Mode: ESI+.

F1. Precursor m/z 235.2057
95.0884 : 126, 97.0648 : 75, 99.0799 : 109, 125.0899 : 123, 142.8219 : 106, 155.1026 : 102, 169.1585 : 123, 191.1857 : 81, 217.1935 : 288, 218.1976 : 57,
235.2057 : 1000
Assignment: Best ion formula, uncertain: C16H27O+. It comes off at 5.8 min.

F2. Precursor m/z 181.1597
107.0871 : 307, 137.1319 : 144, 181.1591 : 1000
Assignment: Composition C12H21O+; not identified further. This scan alone may not settle the call. It comes off at 5.8 min.

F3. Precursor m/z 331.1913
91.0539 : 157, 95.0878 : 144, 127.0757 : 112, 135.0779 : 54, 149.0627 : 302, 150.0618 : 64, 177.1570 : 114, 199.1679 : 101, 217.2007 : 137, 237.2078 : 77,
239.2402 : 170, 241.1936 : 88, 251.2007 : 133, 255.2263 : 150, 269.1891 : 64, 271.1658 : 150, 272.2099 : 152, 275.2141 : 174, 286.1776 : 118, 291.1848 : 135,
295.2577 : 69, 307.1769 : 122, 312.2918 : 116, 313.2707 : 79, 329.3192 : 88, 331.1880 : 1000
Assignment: Best ion formula, uncertain: C20H27O4+. This scan alone may not settle the call. It comes off at 5.8 min.

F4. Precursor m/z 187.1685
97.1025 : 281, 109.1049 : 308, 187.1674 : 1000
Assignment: Composition C11H23O2+; not identified further. This scan alone may not settle the call. It comes off at 5.8 min.

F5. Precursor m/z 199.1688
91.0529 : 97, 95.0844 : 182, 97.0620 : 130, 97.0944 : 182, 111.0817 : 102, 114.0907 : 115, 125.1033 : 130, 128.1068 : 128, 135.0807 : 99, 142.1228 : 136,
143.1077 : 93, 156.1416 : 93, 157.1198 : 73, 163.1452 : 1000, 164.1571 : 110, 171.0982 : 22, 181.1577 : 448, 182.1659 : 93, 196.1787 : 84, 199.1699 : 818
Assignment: Composition C12H23O2+; not identified further. It comes off at 5.8 min.

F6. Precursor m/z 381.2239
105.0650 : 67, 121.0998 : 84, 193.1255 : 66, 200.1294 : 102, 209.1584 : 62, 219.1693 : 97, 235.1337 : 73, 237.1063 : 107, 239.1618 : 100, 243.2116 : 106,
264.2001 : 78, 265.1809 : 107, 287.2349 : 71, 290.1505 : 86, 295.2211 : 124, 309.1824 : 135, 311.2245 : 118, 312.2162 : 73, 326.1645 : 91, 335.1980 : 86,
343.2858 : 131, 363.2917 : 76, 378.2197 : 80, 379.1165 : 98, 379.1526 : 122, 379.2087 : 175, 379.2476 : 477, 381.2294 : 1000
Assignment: Losses from the precursor: C6H10O5 to 219.1693. Low-mass fragments fit 105.0650 C3H9N2O2+. It comes off at 5.8 min.

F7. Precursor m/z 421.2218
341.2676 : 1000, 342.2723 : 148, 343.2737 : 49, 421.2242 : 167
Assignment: Ion C18H38NaO7S+, likely [M+Na]+ of C18H38O7S; structure open. Class: Organic sulfuric acids and derivatives. This scan alone may not settle the call. Confidence 0.87. It comes off at 5.9 min.
Peak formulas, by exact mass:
  341.2676 C18H38NaO4+
  421.2242 precursor
Candidates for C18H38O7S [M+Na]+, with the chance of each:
  0.37 2-[2-(2-dodecoxyethoxy)ethoxy]ethyl hydrogen sulfate, CCCCCCCCCCCCOCCOCCOCCOS(=O)(=O)O
  0.63 other

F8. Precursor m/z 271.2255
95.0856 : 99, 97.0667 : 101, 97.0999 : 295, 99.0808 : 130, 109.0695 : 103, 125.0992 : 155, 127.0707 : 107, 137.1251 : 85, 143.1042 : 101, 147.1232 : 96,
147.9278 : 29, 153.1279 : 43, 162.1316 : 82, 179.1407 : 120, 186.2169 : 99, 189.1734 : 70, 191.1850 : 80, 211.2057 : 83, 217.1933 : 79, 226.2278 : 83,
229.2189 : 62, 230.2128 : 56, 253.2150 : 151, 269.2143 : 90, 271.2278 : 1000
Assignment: Ion C16H31O3+, likely [M+H]+ of C16H30O3; structure open. It comes off at 6.0 min.

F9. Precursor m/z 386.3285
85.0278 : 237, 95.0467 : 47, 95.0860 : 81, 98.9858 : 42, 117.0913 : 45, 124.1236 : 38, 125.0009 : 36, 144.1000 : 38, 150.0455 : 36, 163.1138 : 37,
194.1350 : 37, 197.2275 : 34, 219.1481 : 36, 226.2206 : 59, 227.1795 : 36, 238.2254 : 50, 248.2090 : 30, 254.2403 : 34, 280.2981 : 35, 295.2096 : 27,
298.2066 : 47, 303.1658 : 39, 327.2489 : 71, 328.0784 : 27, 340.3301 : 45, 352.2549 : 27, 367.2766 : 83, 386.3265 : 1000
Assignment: Best ion formula, uncertain: C22H44NO4+. This scan alone may not settle the call. It comes off at 5.9 min.

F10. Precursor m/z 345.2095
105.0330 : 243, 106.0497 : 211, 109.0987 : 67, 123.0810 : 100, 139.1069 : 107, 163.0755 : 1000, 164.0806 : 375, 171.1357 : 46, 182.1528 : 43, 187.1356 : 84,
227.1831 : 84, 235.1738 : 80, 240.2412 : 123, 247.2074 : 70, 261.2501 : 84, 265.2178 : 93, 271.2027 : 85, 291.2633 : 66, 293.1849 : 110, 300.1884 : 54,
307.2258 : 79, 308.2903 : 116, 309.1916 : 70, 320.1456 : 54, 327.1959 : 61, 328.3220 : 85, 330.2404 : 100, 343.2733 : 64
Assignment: Best ion formula, uncertain: C18H33O4S+. This ion alone may not settle the call. Confidence 0.52. It comes off at 5.9 min.
Peak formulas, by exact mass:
  105.0330 C7H5O+
  123.0810 C8H11O+
  163.0755 C10H11O2+
  227.1831 C14H27S+
  235.1738 C12H27O2S+
  247.2074 C14H31OS+
  265.2178 C17H29O2+
  327.1959 C18H31O3S+

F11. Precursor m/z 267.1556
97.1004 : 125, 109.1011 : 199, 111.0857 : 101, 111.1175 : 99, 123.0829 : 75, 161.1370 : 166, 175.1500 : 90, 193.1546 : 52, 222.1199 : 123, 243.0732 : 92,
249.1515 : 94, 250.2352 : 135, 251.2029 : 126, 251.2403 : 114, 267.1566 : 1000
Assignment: Best ion formula, uncertain: C13H24NaO4+. This ion alone may not settle the call. It comes off at 5.8 min.

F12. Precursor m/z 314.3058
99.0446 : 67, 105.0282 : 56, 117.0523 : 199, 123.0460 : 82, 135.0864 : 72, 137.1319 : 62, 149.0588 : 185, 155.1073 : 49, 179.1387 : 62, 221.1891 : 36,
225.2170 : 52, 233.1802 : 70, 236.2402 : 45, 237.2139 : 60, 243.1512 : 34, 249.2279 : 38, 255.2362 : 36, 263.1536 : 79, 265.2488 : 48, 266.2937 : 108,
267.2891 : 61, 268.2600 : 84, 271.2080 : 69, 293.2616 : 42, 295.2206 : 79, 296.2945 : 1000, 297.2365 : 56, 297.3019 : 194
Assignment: Ion C19H40NO2+, likely [M+H]+ of C19H39NO2; structure open. Confidence 0.87. It comes off at 5.9 min.
Peak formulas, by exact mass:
  99.0446 C5H7O2+
  137.1319 C10H17+
  155.1073 C9H15O2+
  296.2945 C19H38NO+

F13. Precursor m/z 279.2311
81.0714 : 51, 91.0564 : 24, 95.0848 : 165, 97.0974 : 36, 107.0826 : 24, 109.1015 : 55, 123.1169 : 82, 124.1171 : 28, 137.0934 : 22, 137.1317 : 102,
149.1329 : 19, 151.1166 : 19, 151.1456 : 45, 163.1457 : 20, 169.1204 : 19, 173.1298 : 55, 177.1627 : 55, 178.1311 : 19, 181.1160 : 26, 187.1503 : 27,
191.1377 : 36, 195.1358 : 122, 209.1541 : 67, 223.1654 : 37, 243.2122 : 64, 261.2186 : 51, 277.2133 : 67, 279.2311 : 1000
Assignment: Composition C18H31O2+; not identified further. It comes off at 5.9 min.

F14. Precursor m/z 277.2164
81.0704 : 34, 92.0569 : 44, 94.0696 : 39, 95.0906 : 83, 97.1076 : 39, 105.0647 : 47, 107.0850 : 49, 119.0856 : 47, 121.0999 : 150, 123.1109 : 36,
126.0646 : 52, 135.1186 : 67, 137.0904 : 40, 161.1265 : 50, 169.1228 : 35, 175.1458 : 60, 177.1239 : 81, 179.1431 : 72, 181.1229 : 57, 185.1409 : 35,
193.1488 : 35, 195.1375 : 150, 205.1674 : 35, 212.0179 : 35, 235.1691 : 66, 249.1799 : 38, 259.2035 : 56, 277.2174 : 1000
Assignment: Composition C18H29O2+; not identified further. It comes off at 5.9 min.

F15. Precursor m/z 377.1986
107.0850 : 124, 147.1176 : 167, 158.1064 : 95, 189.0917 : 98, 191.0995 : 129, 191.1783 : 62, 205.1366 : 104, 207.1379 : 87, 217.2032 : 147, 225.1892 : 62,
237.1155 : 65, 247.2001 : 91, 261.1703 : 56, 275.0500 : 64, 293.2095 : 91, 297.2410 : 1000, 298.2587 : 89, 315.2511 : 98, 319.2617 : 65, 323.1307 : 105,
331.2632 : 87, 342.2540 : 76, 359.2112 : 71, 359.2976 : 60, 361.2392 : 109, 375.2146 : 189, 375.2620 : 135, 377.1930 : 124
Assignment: Ion C16H34NaO6S+, likely [M+Na]+ of C16H34O6S; structure open. This scan alone may not settle the call. Confidence 0.91. It comes off at 5.9 min.
Peak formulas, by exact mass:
  107.0850 C8H11+
  147.1176 C11H15+
  191.1783 C14H23+
  207.1379 C13H19O2+
  237.1155 C10H21O4S+
  261.1703 C13H25O5+
  297.2410 C16H34NaO3+
  377.1930 precursor
Candidates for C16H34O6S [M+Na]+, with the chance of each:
  0.42 2-(2-dodecoxyethoxy)ethyl hydrogen sulfate, CCCCCCCCCCCCOCCOCCOS(=O)(=O)O
  0.58 other

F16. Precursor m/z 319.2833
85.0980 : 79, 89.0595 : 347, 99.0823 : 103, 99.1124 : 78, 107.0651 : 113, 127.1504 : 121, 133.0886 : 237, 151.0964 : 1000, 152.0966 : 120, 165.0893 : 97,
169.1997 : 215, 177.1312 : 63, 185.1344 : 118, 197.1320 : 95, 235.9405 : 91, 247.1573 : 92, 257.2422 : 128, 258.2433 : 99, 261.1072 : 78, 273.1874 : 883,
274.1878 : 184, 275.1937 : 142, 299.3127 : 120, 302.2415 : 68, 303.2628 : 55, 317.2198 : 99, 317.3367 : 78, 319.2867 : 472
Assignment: Ion C18H39O4+, likely [M+H]+ of C18H38O4; structure open. It comes off at 5.9 min.

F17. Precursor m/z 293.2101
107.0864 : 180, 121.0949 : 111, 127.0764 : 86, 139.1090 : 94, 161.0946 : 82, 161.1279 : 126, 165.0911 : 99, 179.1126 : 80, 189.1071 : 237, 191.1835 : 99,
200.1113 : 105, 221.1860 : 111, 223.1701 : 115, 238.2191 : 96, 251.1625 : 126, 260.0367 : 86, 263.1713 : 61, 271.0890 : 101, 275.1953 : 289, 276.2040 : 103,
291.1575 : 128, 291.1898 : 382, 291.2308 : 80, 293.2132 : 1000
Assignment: Composition C18H29O3+; not identified further. This scan alone may not settle the call. It comes off at 5.8 min.

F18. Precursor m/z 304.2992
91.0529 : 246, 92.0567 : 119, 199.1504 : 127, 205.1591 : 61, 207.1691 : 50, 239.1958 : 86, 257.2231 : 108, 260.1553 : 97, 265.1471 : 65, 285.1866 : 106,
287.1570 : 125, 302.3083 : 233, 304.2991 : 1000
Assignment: Composition C21H38N+; not identified further. This scan alone may not settle the call. It comes off at 5.9 min.

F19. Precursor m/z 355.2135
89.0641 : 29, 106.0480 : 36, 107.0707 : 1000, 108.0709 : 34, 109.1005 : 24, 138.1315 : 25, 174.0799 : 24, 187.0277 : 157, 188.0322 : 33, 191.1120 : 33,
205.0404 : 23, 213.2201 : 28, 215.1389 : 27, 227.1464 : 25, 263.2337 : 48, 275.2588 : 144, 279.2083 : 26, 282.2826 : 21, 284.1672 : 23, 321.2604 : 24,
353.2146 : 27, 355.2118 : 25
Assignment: Likely 2-(2-dodecoxyethoxy)ethyl hydrogen sulfate, CCCCCCCCCCCCOCCOCCOS(=O)(=O)O or a close isomer (C16H34O6S, [M+H]+). Class: Organic sulfuric acids and derivatives. Confidence 0.72. It comes off at 5.9 min.
Peak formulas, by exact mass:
  107.0707 C4H11O3+
  187.0277 C4H11O6S+
  275.2588 C16H35O3+
  355.2118 precursor
Candidates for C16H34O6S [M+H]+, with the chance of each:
  0.72 2-(2-dodecoxyethoxy)ethyl hydrogen sulfate, CCCCCCCCCCCCOCCOCCOS(=O)(=O)O
  0.28 other

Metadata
Sample origin: Homo sapiens
Acquired on: maXis
Preparation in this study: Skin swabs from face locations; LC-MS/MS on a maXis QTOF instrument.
Treatment: Colgate facial cleanser
Time: day 14, 24 hours after use
Material: facial skin swab
Study: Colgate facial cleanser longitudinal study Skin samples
